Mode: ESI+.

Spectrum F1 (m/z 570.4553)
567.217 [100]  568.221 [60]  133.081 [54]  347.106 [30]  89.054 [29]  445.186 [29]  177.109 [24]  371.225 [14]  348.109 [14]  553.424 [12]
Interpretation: Tentative composition C29H64NO9+. This scan alone may not settle the call. Much of the strong signal is not assigned to this ion. Observed at 7.3 min.

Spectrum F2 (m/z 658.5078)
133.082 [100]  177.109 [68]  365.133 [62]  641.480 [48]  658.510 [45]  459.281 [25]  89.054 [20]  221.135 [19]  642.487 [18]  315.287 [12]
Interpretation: Ion formula C33H72NO11+; adduct and structure open. This scan alone may not settle the call. Much of the strong signal is not assigned to this ion. Observed at 7.4 min.

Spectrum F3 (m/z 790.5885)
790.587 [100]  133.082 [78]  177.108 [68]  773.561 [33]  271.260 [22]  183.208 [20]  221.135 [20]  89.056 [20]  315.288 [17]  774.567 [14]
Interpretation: Tentative composition C39H84NO14+. This scan alone may not settle the call. Much of the strong signal is not assigned to this ion. Observed at 7.5 min.

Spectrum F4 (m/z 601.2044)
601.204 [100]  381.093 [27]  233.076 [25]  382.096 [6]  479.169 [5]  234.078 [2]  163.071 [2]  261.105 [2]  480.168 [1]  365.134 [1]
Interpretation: Tentative composition C32H34NaO10+. This scan alone may not settle the call. Observed at 7.5 min.

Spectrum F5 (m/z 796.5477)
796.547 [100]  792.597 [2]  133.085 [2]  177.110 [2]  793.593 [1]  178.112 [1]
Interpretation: Tentative composition C44H79NO9P+. This scan alone may not settle the call. Observed at 7.5 min.

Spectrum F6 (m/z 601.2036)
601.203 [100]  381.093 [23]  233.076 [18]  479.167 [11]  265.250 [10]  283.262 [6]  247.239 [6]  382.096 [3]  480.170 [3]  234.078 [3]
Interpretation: Tentative composition C32H34NaO10+. This scan alone may not settle the call. Observed at 7.5 min.

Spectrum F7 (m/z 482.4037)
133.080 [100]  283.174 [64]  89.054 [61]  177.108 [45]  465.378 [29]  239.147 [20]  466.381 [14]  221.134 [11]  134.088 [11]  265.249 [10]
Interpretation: Ion formula C25H56NO7+; adduct and structure open. This scan alone may not settle the call. Much of the strong signal is not assigned to this ion. Observed at 7.5 min.

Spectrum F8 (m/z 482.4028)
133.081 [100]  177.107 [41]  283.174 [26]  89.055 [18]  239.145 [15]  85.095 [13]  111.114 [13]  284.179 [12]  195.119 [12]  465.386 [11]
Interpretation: Ion formula C25H56NO7+; adduct and structure open. This scan alone may not settle the call. Much of the strong signal is not assigned to this ion. Observed at 7.5 min.

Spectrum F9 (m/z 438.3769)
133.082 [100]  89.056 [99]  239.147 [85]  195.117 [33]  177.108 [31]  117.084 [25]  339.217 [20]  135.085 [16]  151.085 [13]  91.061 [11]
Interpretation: Ion C23H52NO6+, likely [M+NH4]+ of C23H48O6; structure open. Much of the strong signal is not assigned to this ion. Observed at 7.6 min.

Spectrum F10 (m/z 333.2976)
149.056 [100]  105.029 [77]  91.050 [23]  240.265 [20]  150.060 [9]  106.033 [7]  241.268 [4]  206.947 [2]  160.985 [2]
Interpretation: Tentative composition C19H41O4+. This scan alone may not settle the call. Much of the strong signal is not assigned to this ion. Observed at 7.6 min.

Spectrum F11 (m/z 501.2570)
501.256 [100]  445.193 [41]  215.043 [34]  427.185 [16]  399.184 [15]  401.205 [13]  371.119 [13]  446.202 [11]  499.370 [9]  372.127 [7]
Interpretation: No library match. No formula scored well. Losses from the precursor: C4H8 to 445.193. Observed at 7.7 min.

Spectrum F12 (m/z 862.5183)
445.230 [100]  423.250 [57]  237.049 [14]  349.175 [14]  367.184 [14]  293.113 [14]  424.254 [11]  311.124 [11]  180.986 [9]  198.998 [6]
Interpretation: Tentatively dibutyl 2-dibutoxyphosphorylbutanedioate, CCCCOC(=O)CC(C(=O)OCCCC)P(=O)(OCCCC)OCCCC (C20H39O7P, [2M+NH4]+). This ion alone may not settle the call. (p = 0.58). Observed at 7.8 min.

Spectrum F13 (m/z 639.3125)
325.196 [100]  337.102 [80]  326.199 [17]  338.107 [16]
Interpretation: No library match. Formula candidates: C34H48NaO10+, score 0.29. Observed at 7.8 min.

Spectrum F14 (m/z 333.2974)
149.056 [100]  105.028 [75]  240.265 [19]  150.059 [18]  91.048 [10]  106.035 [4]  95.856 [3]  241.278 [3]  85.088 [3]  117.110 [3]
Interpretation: Tentative composition C19H41O4+. This scan alone may not settle the call. Much of the strong signal is not assigned to this ion. Observed at 7.8 min.

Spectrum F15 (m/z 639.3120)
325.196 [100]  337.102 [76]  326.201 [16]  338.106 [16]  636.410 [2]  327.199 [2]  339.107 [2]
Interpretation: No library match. Formula candidates: C34H48NaO10+, score 0.48. Observed at 7.8 min.

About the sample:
Species: Homo sapiens
Mass spectrometer: maXis
Study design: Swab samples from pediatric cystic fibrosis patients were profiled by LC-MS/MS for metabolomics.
Method: maXis LC-MS/MS
Clinical group: pediatric cystic fibrosis
Dataset: Pediatric CF samples
